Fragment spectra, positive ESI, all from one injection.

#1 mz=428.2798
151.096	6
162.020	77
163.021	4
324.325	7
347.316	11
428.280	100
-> Best ion formula, uncertain: C21H43NNaO4S+. Estimated probability 0.70. tR 6.9 min.
Possible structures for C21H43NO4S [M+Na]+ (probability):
- 51% 2-[methyl(octadecanoyl)amino]ethanesulfonic acid, CCCCCCCCCCCCCCCCCC(=O)N(C)CCS(=O)(=O)O
- 49% something else
Peak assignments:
- 151.096 C6H15O4+
- 324.325 C21H42NO+ (HNaO3S lost)
- 347.316 C20H43O4+ (CNNaS lost)
- 428.280 C21H43NNaO4S+ precursor

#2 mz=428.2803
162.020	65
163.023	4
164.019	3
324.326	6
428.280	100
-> [M+Na]+ of C21H43NO4S; a weak lead is 2-[methyl(octadecanoyl)amino]ethanesulfonic acid, CCCCCCCCCCCCCCCCCC(=O)N(C)CCS(=O)(=O)O or something close to it. Estimated probability 0.51. tR 6.9 min.
Possible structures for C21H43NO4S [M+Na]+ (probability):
- 51% 2-[methyl(octadecanoyl)amino]ethanesulfonic acid, CCCCCCCCCCCCCCCCCC(=O)N(C)CCS(=O)(=O)O
- 49% something else
Peak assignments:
- 324.326 C21H42NO+ (HNaO3S lost)
- 428.280 C21H43NNaO4S+ precursor

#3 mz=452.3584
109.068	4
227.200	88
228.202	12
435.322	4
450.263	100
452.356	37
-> The ion is C23H50NO7+. This scan alone may not settle the call. tR 6.9 min.

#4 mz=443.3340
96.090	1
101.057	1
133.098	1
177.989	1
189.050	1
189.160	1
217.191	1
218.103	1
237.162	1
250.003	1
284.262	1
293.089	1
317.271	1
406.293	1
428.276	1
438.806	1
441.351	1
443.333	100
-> The ion is C23H48NaO6+. This ion alone may not settle the call. tR 6.9 min.

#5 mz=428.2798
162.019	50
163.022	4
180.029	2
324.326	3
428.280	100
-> Best ion formula, uncertain: C21H43NNaO4S+. tR 6.9 min.

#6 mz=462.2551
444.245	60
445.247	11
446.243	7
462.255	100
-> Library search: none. Ranked ion formulas (unconfirmed): C22H42NO5P2+ (72% of fragment height). Mass differences fit H2O to 444.245. tR 6.9 min.

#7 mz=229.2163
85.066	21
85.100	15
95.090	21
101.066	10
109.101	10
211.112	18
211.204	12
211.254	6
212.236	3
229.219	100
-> The ion is C14H29O2+. Estimated probability 0.92. tR 7.0 min.
Possible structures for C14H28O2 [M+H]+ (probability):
- 12% 3,5-Dimethyldodecanoic acid, CCCCCCCC(C)CC(C)CC(=O)O
- 6% 1-hydroxytetradecan-2-one, CCCCCCCCCCCCC(=O)CO
- 5% 2,5-dimethyl-dodecanoic acid, CCCCCCCC(C)CCC(C)C(=O)O
- 77% something else
Peak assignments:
- 85.066 C5H9O+ (C9H20O lost)
- 85.100 C6H13+ (C8H16O2 lost)
- 109.101 C8H13+ (C6H16O2 lost)
- 211.204 C14H27O+ (H2O lost)
- 229.219 C14H29O2+ precursor

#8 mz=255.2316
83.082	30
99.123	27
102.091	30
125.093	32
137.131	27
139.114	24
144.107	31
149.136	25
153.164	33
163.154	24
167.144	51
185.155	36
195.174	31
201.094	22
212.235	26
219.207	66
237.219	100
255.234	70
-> Likely formula C16H30O2 ([M+H]+, ion C16H31O2+). tR 7.2 min.

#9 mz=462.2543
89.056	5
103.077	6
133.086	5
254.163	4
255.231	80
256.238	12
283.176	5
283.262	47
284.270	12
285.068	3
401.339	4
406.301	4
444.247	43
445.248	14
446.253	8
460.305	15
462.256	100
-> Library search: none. No formula scored well. Mass differences fit H2O to 444.247. Low-mass fragments fit 103.077 C5H11O2+. tR 7.2 min.

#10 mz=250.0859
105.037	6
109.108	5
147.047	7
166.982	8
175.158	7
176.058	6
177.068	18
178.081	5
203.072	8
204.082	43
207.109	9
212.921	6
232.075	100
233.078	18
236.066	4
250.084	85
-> Likely formula C16H11NO2 ([M+H]+, ion C16H12NO2+). This scan alone may not settle the call. Estimated probability 0.92. tR 7.3 min.
Peak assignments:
- 177.068 C14H9+ (C2H3NO2 lost)
- 204.082 C15H10N+ (CH2O2 lost)
- 232.075 C16H10NO+ (H2O lost)
- 250.084 C16H12NO2+ precursor

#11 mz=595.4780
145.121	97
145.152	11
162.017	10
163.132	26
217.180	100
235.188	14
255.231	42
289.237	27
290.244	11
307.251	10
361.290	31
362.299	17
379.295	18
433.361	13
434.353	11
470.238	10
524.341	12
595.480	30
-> Best ion formula, uncertain: C32H67O9+. This scan alone may not settle the call. Estimated probability 0.75. tR 7.4 min.
Possible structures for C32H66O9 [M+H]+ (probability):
- 13% OCCCCOCCCCOCCCCOCCCCOCCCCOCCCCOCCCCOCCCCO
- 10% CCC(O)COC(CC)COC(CC)COC(CC)COC(CC)COC(CC)COC(CC)COC(CC)CO
- 77% something else
Peak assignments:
- 145.121 C8H17O2+
- 163.132 C8H19O3+
- 217.180 C12H25O3+
- 255.231 C16H31O2+
- 289.237 C16H33O4+
- 307.251 C16H35O5+
- 595.480 C32H67O9+ precursor

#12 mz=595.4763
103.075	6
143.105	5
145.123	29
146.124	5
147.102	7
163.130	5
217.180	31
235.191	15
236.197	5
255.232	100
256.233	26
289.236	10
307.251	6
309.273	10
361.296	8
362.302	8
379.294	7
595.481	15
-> Best ion formula, uncertain: C32H67O9+. This scan alone may not settle the call. Estimated probability 0.73. tR 7.4 min.
Possible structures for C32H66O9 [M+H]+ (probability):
- 13% OCCCCOCCCCOCCCCOCCCCOCCCCOCCCCOCCCCOCCCCO
- 10% CCC(O)COC(CC)COC(CC)COC(CC)COC(CC)COC(CC)COC(CC)COC(CC)CO
- 77% something else
Peak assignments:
- 103.075 C5H11O2+
- 143.105 C8H15O2+
- 145.123 C8H17O2+
- 147.102 C7H15O3+
- 217.180 C12H25O3+
- 235.191 C12H27O4+
- 255.232 C16H31O2+
- 289.236 C16H33O4+
- 307.251 C16H35O5+
- 361.296 C20H41O5+
- 595.481 C32H67O9+ precursor

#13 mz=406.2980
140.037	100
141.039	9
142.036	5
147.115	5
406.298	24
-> Likely formula C21H43NO4S ([M+H]+, ion C21H44NO4S+). This scan alone may not settle the call. Estimated probability 0.87. tR 7.4 min.
Possible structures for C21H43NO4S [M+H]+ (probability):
- 30% 2-[methyl(octadecanoyl)amino]ethanesulfonic acid, CCCCCCCCCCCCCCCCCC(=O)N(C)CCS(=O)(=O)O
- 23% 3-(octadecanoylamino)propane-1-sulfonic acid, CCCCCCCCCCCCCCCCCC(=O)NCCCS(=O)(=O)O
- 47% something else
Peak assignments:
- 140.037 C3H10NO3S+
- 406.298 C21H44NO4S+ precursor

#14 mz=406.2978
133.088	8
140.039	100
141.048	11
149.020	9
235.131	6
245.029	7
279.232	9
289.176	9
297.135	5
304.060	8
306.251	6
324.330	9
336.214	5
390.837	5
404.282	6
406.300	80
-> Best ion formula, uncertain: C21H44NO4S+. Estimated probability 0.51. tR 7.5 min.
Possible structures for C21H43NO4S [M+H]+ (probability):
- 44% 2-[methyl(octadecanoyl)amino]ethanesulfonic acid, CCCCCCCCCCCCCCCCCC(=O)N(C)CCS(=O)(=O)O
- 56% something else
Peak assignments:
- 140.039 C3H10NO3S+
- 279.232 C18H31O2+ (C3H13NO2S lost)
- 324.330 C21H42NO+ (H2O3S lost)
- 406.300 C21H44NO4S+ precursor

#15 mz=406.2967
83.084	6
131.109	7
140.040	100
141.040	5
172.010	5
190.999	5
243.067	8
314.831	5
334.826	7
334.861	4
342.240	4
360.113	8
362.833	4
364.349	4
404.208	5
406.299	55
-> Likely formula C21H43NO4S ([M+H]+, ion C21H44NO4S+). This scan alone may not settle the call. Estimated probability 0.86. tR 7.5 min.
Possible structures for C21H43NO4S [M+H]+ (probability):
- 30% 2-[methyl(octadecanoyl)amino]ethanesulfonic acid, CCCCCCCCCCCCCCCCCC(=O)N(C)CCS(=O)(=O)O
- 23% 3-(octadecanoylamino)propane-1-sulfonic acid, CCCCCCCCCCCCCCCCCC(=O)NCCCS(=O)(=O)O
- 47% something else
Peak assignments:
- 83.084 C6H11+
- 140.040 C3H10NO3S+
- 406.299 C21H44NO4S+ precursor

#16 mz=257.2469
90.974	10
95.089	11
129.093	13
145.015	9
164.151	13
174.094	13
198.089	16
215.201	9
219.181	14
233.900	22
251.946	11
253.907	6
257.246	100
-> The ion is C16H33O2+. This scan alone may not settle the call. tR 7.7 min.

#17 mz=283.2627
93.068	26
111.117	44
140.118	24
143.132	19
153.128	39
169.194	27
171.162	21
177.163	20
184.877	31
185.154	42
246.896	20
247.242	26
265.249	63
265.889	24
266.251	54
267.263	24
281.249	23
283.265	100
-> Best ion formula, uncertain: C18H35O2+. tR 7.7 min.

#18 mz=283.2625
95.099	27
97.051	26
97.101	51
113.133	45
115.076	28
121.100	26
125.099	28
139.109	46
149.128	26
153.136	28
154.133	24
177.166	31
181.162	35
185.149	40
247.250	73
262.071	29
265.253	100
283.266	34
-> The ion is C18H35O2+. Some main peaks are unassigned, so the spectrum may be mixed. tR 7.7 min.

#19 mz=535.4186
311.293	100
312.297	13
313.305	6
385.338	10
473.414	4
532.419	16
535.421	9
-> Likely formula C29H58O8 ([M+H]+, ion C29H59O8+). Likely class: Glycerolipids. This scan alone may not settle the call. Estimated probability 0.75. tR 7.9 min.
Possible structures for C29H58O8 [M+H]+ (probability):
- 12% CCCCCCCCCCCCCCCCCC(=O)OCCOCC(O)COCCOCCOCCO (in silico)
- 88% something else
Peak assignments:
- 311.293 C20H39O2+
- 535.421 C29H59O8+ precursor

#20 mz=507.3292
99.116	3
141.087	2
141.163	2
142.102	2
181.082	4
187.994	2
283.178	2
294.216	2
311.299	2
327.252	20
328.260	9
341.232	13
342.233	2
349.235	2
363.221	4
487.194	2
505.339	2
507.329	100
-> Best ion formula, uncertain: C27H48NaO7+. This scan alone may not settle the call. Estimated probability 0.74. tR 8.0 min.
Peak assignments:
- 99.116 C7H15+
- 141.087 C6H14NaO2+
- 141.163 C10H21+
- 181.082 C8H14NaO3+
- 283.178 C12H27O7+
- 507.329 C27H48NaO7+ precursor

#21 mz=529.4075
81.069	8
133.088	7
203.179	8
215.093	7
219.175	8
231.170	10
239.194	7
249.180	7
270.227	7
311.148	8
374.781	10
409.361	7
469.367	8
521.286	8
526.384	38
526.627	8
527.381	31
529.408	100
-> The ion is C28H58NaO7+. This ion alone may not settle the call. tR 8.0 min.

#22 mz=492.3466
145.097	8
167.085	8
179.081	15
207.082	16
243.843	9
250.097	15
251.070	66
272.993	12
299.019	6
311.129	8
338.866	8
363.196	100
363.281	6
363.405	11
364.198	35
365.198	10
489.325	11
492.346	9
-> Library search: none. Ranked ion formulas (unconfirmed): C25H51NO6P+ (70% of fragment height). tR 8.2 min.

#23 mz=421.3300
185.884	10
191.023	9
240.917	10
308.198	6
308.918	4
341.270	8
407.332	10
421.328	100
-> Best ion formula, uncertain: C24H46NaO4+. This ion alone may not settle the call. tR 8.2 min.

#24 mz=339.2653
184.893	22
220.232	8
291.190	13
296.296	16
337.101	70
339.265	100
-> Best ion formula, uncertain: C22H36NaO+. This ion alone may not settle the call. tR 8.3 min.

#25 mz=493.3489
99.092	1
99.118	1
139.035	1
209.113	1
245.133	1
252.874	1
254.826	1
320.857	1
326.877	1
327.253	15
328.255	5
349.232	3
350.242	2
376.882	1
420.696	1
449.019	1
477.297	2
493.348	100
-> Best ion formula, uncertain: C27H50NaO6+. tR 8.8 min.
Peak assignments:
- 99.118 C7H15+
- 209.113 C10H18NaO3+
- 349.232 C19H34NaO4+ (C8H16O2 lost)
- 493.348 C27H50NaO6+ precursor

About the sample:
Organism: Homo sapiens
Acquired on: maXis
Material: facial skin swab
Method: C18 reverse phase, ESI positive, maXis
Extract: ethanol-water 1:1
Clinical group: healthy
Study: Shiseido skin samples
Keywords: skin, beauty products
